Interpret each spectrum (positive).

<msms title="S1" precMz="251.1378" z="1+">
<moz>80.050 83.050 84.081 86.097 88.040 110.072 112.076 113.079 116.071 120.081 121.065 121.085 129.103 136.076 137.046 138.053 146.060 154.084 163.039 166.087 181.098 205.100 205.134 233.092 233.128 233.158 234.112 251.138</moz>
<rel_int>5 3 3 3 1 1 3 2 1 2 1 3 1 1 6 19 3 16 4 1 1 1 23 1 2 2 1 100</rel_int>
<ann>"C5H6N+" "C5H7O+" "C5H10N+" "C5H12N+" "" "" "C6H10NO+" "" "C5H10NO2+" "C8H10N+" "" "" "C6H13N2O+" "" "" "C5H9NNaO2+" "C9H8NO+" "C6H13NNaO2+" "" "" "" "" "" "" "" "" "" "precursor"</ann>
</msms>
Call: Likely formula C11H20N2O3 ([M+Na]+, ion C11H20N2NaO3+). Retention 2.2 min.

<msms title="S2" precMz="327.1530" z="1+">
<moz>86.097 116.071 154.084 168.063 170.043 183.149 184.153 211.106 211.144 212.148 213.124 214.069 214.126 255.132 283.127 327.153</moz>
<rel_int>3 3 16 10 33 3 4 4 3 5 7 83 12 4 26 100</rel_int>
<ann>"" "C5H10NO2+" "C6H13NNaO2+" "C6H11NNaO3+" "C5H9NNaO4+" "" "" "C8H16N2NaO3+" "" "" "C10H17N2O3+" "C7H13NNaO5+" "" "C10H20N2NaO4+" "C11H20N2NaO5+" "precursor"</ann>
</msms>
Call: Likely formula C13H24N2O6 ([M+Na]+, ion C13H24N2NaO6+). Retention 2.2 min.

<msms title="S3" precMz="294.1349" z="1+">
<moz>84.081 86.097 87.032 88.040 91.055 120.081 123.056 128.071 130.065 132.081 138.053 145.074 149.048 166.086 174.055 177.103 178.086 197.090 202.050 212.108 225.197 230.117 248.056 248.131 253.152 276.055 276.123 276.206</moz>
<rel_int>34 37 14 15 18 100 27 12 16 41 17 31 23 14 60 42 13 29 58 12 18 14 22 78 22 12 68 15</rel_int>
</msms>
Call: Precursor loses C6H10O5 to 132.081, C8H13NO5 to 91.055. Fragments with one fitting formula: 132.081 C9H10N+, 130.065 C9H8N+, 128.071 C6H10NO2+, 120.081 C8H10N+, 91.055 C7H7+, 88.040 C3H6NO2+, 86.097 C5H12N+, 84.081 C5H10N+. Commonly read as 130.065 (indole methylene), 120.081 (phenylalanine immonium), 91.055 (benzyl or tropylium), though other structures fit. No confident formula. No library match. Retention 2.3 min.

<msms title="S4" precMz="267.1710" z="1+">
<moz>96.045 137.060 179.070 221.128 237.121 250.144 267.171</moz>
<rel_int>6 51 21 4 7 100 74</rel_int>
<ann>"C5H6NO+" "C8H9O2+ from *Cc1ccc(O)c(OC)c1" "C10H11O3+ from *C(=O)CCc1ccc(O)c(OC)c1" "" "" "C14H20NO3+" "precursor"</ann>
</msms>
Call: Likely COc1cc(CCC(=O)NCCCCN)ccc1O (C14H22N2O3, [M+H]+). Retention 2.3 min.
Structure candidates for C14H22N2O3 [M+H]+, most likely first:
- COc1cc(CCC(=O)NCCCCN)ccc1O, p=72%
- something else, p=28%

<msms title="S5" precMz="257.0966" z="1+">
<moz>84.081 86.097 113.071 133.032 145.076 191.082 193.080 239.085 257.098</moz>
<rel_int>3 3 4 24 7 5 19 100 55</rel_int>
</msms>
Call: Precursor loses H2O to 239.085, CH2O2 + H2O to 193.080. Formula candidates: C19H13O+ (22% of fragment height); C11H17N2O3S+ (88% of fragment height). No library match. Retention 2.3 min.

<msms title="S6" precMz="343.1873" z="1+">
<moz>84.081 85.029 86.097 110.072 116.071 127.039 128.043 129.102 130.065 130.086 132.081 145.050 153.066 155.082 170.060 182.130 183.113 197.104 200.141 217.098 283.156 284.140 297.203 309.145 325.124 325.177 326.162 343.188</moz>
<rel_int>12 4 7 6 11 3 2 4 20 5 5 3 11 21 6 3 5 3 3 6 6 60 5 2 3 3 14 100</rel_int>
<ann>"C5H10N+" "C4H5O2+" "C5H12N+" "C5H8N3+" "C5H10NO2+" "" "" "C6H13N2O+" "C9H8N+" "C6H12NO2+" "C9H10N+" "" "C7H9N2O2+" "C7H11N2O2+" "C11H8NO+" "C9H16N3O+" "C9H15N2O2+" "C8H13N4O2+" "" "C12H13N2O2+" "C16H19N4O+" "C16H18N3O2+" "" "C16H17N6O+" "" "C17H21N6O+" "C17H20N5O2+" "precursor"</ann>
</msms>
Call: Best ion formula, uncertain: C17H23N6O2+. Retention 2.3 min.
Structure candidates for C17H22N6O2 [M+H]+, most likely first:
- NC(N)=NCCCC1NC(=O)C(Cc2c[nH]c3ccccc23)NC1=O, p=18%
- something else, p=82%

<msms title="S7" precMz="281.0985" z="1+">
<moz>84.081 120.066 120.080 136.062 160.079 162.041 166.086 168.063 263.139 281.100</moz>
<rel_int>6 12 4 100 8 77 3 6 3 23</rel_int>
<ann>"C5H10N+" "C4H10NO3+" "" "C5H6N5+" "" "C6H4N5O+" "" "" "" "precursor"</ann>
</msms>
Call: Tentatively 3-hydroxy-2-(7H-purin-6-ylcarbamoylamino)butanoic acid, CC(O)C(NC(=O)Nc1ncnc2nc[nH]c12)C(=O)O (C10H12N6O4, [M+H]+). Retention 2.3 min.
Structure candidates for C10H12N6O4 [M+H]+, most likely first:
- 3-hydroxy-2-(7H-purin-6-ylcarbamoylamino)butanoic acid, CC(O)C(NC(=O)Nc1ncnc2nc[nH]c12)C(=O)O, p=64%
- something else, p=36%

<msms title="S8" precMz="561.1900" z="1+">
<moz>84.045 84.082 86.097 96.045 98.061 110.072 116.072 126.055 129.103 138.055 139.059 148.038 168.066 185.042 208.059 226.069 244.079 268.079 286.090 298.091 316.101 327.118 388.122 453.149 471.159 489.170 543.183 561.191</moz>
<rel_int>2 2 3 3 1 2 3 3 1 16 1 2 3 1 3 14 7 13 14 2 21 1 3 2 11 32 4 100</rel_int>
<ann>"C4H6NO+" "C5H10N+" "C5H12N+" "C5H6NO+" "" "" "C5H10NO2+" "C6H8NO2+" "C6H13N2O+" "C7H8NO2+" "" "C6H7NNaO2+" "C8H10NO3+" "C6H10NaO5+" "C8H11NNaO4+" "C8H13NNaO5+" "C8H15NNaO6+" "C10H15NNaO6+" "C10H17NNaO7+" "C11H17NNaO7+" "C11H19NNaO8+" "" "C14H23NNaO10+" "C18H26N2NaO10+" "C18H28N2NaO11+" "C18H30N2NaO12+" "C21H32N2NaO13+" "precursor"</ann>
</msms>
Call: Likely formula C21H34N2O14 ([M+Na]+, ion C21H34N2NaO14+). Retention 2.4 min.
Structure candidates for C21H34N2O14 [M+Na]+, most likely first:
- (DAG)(NAM)-None, CC(=O)NC1C(OC2C(CO)OC(O)C(NC(C)=O)C2OC(C)C(=O)O)OC(COC(C)=O)C(O)C1O, p=19%
- CC(=O)NC1C(OC2C(CO)OC(O)C(NC(C)=O)C2OC(C)C(=O)O)OC(CO)C(OC(C)=O)C1O (in silico), p=3%
- something else, p=78%

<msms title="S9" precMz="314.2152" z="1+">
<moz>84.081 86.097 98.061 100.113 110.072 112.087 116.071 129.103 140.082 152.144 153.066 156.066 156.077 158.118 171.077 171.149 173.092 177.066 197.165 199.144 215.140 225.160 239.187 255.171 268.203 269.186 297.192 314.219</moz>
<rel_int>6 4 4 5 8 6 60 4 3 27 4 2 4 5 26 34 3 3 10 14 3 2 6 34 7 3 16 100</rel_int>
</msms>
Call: Fragments with one fitting formula: 152.144 C10H18N+, 129.103 C6H13N2O+, 116.071 C5H10NO2+, 100.113 C6H14N+, 98.061 C5H8NO+, 86.097 C5H12N+, 84.081 C5H10N+. No confident formula. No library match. Retention 2.4 min.

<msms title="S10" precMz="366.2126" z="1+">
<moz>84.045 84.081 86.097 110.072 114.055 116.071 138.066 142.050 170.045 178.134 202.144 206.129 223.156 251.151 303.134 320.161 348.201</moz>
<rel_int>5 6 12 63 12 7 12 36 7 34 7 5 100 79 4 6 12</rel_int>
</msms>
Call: Fragments with one fitting formula: 142.050 C6H8NO3+, 138.066 C6H8N3O+, 116.071 C5H10NO2+, 114.055 C5H8NO2+, 86.097 C5H12N+, 84.081 C5H10N+, 84.045 C4H6NO+. No confident formula. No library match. Retention 2.4 min.

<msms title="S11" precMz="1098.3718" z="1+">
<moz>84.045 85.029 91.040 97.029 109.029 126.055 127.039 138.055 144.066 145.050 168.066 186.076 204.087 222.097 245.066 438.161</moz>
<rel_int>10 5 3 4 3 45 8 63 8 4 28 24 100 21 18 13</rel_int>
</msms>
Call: Fragments with one fitting formula: 144.066 C6H10NO3+, 127.039 C6H7O3+, 126.055 C6H8NO2+, 85.029 C4H5O2+, 84.045 C4H6NO+. No confident formula. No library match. Retention 2.4 min.

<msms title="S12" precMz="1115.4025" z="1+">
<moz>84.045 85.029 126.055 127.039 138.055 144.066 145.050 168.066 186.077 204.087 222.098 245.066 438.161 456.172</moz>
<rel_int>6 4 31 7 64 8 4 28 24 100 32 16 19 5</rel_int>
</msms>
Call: Fragments with one fitting formula: 144.066 C6H10NO3+, 127.039 C6H7O3+, 126.055 C6H8NO2+, 84.045 C4H6NO+. No confident formula. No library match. Retention 2.4 min.

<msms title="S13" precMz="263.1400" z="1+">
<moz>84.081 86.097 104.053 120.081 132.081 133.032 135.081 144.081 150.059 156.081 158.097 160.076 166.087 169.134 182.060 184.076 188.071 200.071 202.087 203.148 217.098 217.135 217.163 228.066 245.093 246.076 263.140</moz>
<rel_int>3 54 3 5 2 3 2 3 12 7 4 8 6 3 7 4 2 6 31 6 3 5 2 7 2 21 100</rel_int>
<ann>"C5H10N+" "C5H12N+" "" "C8H10N+" "" "" "" "C10H10N+" "" "C11H10N+" "C11H12N+" "C10H10NO+" "C9H12NO2+" "" "C12H8NO+" "C12H10NO+" "" "C12H10NO2+" "C12H12NO2+" "" "C12H13N2O2+" "C13H17N2O+" "" "" "" "" "precursor"</ann>
</msms>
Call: Likely formula C14H18N2O3 ([M+H]+, ion C14H19N2O3+). Retention 2.5 min.

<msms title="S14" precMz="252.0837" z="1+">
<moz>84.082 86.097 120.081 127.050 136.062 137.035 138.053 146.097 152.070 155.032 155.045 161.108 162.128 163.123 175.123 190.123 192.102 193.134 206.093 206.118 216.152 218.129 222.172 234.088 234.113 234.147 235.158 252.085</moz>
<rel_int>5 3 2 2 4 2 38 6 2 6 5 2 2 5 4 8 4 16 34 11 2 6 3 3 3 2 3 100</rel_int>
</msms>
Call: Best ion formula, uncertain: C10H15NNaO5+. This ion alone may not settle the call. Retention 2.5 min.

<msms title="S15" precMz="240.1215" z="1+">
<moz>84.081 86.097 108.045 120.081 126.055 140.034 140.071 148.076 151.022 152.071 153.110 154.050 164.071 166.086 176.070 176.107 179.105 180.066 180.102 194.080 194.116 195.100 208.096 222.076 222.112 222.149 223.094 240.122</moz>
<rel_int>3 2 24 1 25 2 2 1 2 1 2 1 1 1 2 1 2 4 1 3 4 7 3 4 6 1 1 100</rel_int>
<ann>"C5H10N+" "C5H12N+" "C6H6NO+" "C8H10N+" "C6H8NO2+" "" "C7H10NO2+" "C9H10NO+" "" "C8H10NO2+" "" "" "" "C9H12NO2+" "" "" "C9H16NaO2+" "" "C10H14NO2+" "" "C9H17NNaO2+" "C9H16NaO3+" "" "" "" "" "C10H16NaO4+" "precursor"</ann>
</msms>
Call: Best ion formula, uncertain: C10H19NNaO4+. This ion alone may not settle the call. Retention 2.5 min.

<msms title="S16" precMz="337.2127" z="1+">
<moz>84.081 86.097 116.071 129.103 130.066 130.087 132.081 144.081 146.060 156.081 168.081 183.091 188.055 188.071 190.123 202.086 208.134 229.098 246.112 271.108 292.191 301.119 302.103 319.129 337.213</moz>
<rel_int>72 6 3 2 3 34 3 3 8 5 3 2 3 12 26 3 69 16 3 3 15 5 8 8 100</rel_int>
<ann>"C5H10N+" "C5H12N+" "C5H10NO2+" "" "" "C6H12NO2+" "C9H10N+" "C10H10N+" "C9H8NO+" "C11H10N+" "C12H10N+" "" "" "" "C12H16NO+" "" "C12H18NO2+" "" "" "" "C17H26NO3+" "" "" "" "precursor"</ann>
</msms>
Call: Best ion formula, uncertain: C18H29N2O4+. Retention 2.5 min.

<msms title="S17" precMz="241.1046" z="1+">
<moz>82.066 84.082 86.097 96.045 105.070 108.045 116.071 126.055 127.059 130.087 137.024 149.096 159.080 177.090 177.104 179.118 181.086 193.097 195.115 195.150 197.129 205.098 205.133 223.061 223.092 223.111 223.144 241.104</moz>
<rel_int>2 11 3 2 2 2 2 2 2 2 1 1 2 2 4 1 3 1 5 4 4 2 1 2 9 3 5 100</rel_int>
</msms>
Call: Fragments with one fitting formula: 116.071 C5H10NO2+, 108.045 C6H6NO+, 105.070 C8H9+. No confident formula. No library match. Retention 2.5 min.

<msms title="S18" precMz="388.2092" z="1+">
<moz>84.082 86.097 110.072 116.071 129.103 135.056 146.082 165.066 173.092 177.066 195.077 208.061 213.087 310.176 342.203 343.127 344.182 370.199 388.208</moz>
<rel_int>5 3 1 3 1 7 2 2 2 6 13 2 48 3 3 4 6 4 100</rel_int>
<ann>"C5H10N+" "C5H12N+" "" "C5H10NO2+" "" "C7H7N2O+" "" "" "C7H13N2O3+" "C9H9N2O2+" "C9H11N2O3+" "" "C9H13N2O4+" "C15H24N3O4+" "C16H28N3O5+" "" "C15H26N3O6+" "C17H28N3O6+" "precursor"</ann>
</msms>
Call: Best ion formula, uncertain: C17H30N3O7+. This ion alone may not settle the call. Retention 2.5 min.

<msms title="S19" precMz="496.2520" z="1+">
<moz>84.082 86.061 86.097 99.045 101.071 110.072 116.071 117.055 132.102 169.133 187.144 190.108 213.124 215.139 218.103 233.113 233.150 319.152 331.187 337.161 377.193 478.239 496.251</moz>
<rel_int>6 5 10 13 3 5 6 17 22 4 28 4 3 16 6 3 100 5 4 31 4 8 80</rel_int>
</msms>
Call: Fragments with one fitting formula: 132.102 C6H14NO2+, 117.055 C5H9O3+, 116.071 C5H10NO2+, 99.045 C5H7O2+, 86.097 C5H12N+, 86.061 C4H8NO+, 84.082 C5H10N+. Formula candidates: C20H38N3O11+ (100% of fragment height). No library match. Retention 2.5 min.

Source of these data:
Organism: Mus musculus
Mass spectrometer: Q Exactive
Study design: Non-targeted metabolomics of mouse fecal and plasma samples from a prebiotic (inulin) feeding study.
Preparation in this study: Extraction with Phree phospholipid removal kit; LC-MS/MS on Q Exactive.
Material: feces
Extract: Phree phospholipid removal kit
Treatment: inulin prebiotic
Dataset: Plasma and Fecal Samples
Accession: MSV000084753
